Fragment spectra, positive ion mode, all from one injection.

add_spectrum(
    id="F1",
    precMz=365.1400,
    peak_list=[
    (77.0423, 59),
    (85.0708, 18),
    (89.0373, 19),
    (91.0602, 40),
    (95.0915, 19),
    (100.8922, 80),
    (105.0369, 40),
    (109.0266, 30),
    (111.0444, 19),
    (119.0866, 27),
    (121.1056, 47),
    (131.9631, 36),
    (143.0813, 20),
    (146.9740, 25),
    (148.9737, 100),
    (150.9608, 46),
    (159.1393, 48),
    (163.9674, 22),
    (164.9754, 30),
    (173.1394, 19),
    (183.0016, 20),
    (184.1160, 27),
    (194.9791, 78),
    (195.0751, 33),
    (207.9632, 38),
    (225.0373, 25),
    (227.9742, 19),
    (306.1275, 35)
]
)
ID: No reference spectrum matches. No formula scored well. Fragments with one fitting formula: 159.1393 C9H19O2+, 119.0866 C9H11+. Eluted at 6.1 min.

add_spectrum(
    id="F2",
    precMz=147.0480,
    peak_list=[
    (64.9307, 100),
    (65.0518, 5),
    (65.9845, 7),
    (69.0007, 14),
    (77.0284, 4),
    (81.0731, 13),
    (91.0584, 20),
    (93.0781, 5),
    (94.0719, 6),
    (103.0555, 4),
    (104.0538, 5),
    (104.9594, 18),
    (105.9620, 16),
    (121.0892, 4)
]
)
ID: Reads as inorganic or metal-containing ion. This scan alone may not settle the call. Confidence 0.78. Eluted at 6.2 min.

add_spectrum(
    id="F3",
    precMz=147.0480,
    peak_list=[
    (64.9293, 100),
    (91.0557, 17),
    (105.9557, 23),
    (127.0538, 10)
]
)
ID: Reads as inorganic or metal-containing ion. Confidence 0.80. Eluted at 6.2 min.

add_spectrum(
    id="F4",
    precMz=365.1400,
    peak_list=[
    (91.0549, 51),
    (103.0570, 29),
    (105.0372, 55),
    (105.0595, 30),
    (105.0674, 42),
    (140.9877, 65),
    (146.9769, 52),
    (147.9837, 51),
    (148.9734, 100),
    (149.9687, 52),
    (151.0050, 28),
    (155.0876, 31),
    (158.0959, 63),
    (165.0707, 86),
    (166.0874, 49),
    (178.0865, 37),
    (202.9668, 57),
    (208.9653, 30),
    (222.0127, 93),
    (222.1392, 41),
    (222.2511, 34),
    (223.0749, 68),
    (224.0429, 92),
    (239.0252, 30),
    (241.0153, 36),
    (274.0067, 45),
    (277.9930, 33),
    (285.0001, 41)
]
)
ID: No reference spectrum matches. No formula scored well. Fragments with one fitting formula: 91.0549 C7H7+. Often a marker: 91.0549 (benzyl or tropylium); isomers are possible. Eluted at 6.2 min.

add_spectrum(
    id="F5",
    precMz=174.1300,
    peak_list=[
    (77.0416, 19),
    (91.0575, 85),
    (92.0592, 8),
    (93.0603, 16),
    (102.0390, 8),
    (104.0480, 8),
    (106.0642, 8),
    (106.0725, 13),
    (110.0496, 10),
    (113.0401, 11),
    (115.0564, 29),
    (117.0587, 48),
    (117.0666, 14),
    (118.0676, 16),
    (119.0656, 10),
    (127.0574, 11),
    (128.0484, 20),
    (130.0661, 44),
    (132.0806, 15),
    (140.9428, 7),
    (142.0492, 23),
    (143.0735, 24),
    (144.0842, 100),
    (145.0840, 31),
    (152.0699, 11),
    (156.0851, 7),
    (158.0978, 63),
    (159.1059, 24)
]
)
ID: Tentative composition C12H16N+. This scan alone may not settle the call. Some main peaks are unassigned, so the spectrum may be mixed. Eluted at 6.2 min.

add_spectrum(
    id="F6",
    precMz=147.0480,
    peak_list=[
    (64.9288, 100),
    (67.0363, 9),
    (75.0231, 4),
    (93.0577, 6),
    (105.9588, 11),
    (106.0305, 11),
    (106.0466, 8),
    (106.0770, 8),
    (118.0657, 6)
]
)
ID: Reads as inorganic or metal-containing ion. This scan alone may not settle the call. Confidence 0.78. Eluted at 6.2 min.

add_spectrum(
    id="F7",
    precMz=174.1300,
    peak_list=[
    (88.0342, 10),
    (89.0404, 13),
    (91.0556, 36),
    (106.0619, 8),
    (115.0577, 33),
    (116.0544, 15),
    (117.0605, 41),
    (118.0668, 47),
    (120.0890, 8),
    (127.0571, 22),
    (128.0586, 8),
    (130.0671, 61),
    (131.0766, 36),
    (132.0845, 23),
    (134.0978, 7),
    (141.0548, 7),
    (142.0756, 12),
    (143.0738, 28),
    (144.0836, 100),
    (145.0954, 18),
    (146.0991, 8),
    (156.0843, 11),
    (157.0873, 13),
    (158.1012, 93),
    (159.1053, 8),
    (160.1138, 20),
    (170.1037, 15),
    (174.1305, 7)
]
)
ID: Tentative composition C12H16N+. This scan alone may not settle the call. Some main peaks are unassigned, so the spectrum may be mixed. Eluted at 6.3 min.

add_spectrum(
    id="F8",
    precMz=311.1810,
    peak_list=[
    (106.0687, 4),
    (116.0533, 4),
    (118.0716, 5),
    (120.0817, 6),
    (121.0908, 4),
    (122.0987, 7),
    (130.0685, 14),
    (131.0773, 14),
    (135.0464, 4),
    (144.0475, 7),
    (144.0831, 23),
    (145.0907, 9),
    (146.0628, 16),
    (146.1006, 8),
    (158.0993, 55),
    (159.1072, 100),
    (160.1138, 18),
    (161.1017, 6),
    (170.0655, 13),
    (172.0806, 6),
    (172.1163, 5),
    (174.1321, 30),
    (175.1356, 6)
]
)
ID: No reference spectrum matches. No formula scored well. Fragments with one fitting formula: 160.1138 C11H14N+, 120.0817 C8H10N+. Eluted at 6.3 min.

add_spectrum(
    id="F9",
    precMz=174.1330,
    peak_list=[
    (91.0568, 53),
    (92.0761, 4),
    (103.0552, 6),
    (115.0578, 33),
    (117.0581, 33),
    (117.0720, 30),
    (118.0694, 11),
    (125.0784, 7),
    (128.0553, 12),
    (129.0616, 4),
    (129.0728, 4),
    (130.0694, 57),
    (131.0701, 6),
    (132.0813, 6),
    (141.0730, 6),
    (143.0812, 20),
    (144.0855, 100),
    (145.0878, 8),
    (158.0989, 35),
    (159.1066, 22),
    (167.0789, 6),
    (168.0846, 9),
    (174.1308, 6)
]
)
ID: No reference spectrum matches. No formula scored well. Losses from the precursor: C4H8 to 118.0694, C3H9N to 115.0578. Eluted at 6.3 min.

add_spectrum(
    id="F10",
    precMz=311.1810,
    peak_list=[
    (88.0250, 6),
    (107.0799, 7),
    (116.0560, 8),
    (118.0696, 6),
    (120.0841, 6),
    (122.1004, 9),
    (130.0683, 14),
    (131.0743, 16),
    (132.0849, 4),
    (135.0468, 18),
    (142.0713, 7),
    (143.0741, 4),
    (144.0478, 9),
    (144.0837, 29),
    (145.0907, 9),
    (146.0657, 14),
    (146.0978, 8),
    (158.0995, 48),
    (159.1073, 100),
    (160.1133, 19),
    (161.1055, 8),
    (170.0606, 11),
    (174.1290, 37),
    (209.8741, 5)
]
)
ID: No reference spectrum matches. No formula scored well. Fragments with one fitting formula: 174.1290 C12H16N+, 146.0978 C10H12N+. Eluted at 6.3 min.

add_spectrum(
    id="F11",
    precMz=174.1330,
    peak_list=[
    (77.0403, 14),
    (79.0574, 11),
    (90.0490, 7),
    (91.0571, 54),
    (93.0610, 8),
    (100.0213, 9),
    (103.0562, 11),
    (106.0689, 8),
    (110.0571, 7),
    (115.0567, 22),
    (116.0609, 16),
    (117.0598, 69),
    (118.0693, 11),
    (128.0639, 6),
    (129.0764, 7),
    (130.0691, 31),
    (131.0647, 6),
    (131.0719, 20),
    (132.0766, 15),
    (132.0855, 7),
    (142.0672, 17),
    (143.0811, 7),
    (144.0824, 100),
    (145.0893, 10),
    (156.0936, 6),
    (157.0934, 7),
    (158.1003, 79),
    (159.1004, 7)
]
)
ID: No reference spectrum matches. No formula scored well. Losses from the precursor: C4H8 to 118.0693. Eluted at 6.3 min.

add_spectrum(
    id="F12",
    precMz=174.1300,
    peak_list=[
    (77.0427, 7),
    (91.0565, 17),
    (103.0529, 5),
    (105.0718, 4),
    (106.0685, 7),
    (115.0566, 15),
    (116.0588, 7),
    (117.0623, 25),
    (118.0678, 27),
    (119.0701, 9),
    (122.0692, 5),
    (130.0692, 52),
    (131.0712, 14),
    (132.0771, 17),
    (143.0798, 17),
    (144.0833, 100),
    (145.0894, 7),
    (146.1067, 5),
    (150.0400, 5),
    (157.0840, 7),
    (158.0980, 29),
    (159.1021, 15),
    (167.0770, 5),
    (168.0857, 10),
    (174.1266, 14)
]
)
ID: Tentative composition C12H16N+. This scan alone may not settle the call. Some main peaks are unassigned, so the spectrum may be mixed. Eluted at 6.3 min.

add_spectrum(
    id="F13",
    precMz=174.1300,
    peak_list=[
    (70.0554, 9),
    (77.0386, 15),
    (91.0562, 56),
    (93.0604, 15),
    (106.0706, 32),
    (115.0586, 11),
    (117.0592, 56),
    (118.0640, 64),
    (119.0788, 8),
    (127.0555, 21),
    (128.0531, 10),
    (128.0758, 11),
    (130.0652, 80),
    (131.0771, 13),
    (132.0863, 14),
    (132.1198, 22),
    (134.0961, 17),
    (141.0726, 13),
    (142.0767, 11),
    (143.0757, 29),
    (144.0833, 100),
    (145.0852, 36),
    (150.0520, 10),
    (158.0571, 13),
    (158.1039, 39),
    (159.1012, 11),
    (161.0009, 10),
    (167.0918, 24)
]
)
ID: Tentative composition C12H16N+. This scan alone may not settle the call. Some main peaks are unassigned, so the spectrum may be mixed. Eluted at 6.3 min.

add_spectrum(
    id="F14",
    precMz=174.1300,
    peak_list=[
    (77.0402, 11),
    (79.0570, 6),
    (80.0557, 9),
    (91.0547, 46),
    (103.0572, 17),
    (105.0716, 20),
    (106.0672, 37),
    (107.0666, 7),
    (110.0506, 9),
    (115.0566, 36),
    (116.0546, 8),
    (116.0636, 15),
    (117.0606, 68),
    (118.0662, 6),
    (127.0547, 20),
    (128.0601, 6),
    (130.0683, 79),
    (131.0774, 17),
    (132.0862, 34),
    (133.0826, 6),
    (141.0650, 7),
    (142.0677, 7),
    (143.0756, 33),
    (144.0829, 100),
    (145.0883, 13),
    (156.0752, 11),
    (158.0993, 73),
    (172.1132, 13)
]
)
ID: Tentative composition C12H16N+. This scan alone may not settle the call. Some main peaks are unassigned, so the spectrum may be mixed. Eluted at 6.3 min.

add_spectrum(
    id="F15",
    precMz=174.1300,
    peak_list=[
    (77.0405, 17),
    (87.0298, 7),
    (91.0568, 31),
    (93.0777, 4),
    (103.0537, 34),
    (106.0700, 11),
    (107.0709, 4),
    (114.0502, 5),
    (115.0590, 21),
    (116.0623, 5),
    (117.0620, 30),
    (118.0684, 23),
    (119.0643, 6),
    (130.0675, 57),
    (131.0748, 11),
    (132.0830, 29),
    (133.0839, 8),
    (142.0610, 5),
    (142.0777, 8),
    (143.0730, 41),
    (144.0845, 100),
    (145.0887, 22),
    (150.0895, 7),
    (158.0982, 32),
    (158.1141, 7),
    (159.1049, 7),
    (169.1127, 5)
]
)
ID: Tentative composition C12H16N+. This scan alone may not settle the call. Some main peaks are unassigned, so the spectrum may be mixed. Eluted at 6.4 min.

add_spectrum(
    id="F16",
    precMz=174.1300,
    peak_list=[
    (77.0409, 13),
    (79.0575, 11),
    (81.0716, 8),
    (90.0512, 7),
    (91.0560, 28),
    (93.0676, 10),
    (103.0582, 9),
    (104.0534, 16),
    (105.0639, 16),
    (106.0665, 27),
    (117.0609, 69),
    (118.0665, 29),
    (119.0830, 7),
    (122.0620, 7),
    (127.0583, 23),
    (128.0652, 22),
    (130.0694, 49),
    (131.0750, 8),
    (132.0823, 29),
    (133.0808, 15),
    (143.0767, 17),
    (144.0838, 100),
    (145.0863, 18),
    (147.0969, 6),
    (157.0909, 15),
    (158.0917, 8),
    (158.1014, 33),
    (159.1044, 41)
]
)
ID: The ion is C12H16N+. This scan alone may not settle the call. Some main peaks are unassigned, so the spectrum may be mixed. Eluted at 6.4 min.

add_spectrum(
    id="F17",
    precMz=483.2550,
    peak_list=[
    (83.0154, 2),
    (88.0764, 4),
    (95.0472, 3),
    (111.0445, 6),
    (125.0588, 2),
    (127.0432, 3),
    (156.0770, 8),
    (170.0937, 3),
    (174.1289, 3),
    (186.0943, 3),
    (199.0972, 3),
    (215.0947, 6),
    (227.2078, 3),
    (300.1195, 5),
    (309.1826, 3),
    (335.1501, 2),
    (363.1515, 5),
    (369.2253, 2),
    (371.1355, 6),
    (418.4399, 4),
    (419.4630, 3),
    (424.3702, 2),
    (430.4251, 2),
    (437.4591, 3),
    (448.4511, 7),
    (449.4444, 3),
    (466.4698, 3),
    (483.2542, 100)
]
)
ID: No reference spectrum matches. No formula scored well. Fragments with one fitting formula: 174.1289 C12H16N+, 170.0937 C7H12N3O2+, 88.0764 C4H10NO+. Eluted at 6.4 min.

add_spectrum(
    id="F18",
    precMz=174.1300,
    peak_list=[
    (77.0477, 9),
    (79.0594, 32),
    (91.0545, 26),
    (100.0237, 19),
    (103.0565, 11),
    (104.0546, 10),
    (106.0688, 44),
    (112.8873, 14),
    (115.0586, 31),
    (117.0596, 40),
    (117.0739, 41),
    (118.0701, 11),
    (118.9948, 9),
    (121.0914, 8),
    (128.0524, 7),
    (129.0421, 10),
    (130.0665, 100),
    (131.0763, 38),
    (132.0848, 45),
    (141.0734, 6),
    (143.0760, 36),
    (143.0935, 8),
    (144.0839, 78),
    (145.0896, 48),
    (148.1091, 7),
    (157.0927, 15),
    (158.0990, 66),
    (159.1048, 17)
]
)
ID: Likely formula C12H15N ([M+H]+, ion C12H16N+). Some main peaks are unassigned, so the spectrum may be mixed. Eluted at 6.4 min.

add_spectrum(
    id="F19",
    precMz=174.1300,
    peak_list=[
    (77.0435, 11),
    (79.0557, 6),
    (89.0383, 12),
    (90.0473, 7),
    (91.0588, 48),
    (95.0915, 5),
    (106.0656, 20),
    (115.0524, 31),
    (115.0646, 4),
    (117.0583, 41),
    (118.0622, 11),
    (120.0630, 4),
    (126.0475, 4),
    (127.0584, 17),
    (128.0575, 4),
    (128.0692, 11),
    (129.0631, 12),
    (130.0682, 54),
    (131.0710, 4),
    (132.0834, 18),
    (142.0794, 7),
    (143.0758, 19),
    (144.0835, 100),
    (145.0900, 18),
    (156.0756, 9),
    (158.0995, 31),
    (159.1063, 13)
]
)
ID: Tentative composition C12H16N+. This scan alone may not settle the call. Some main peaks are unassigned, so the spectrum may be mixed. Eluted at 6.4 min.

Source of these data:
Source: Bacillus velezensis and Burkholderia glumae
Instrument: Xevo G2 Q-Tof
Study design: Bacillus velezensis was grown alone and in co-culture with the pathogens Burkholderia glumae, Gaeumannomyces graminis and Rhizoctonia solani on LB or PDA. Extracts from monocultures, co-culture zones and interaction zones were compared with medium blanks to study metabolites produced during antagonism.
Preparation in this study: Extracts from agar cultures analysed by LC-MS on a Xevo G2 Q-Tof, centroid data; three injections per sample.
Treatment: co-culture with B. glumae
Setting: co-culture zone, pathogen side
Title: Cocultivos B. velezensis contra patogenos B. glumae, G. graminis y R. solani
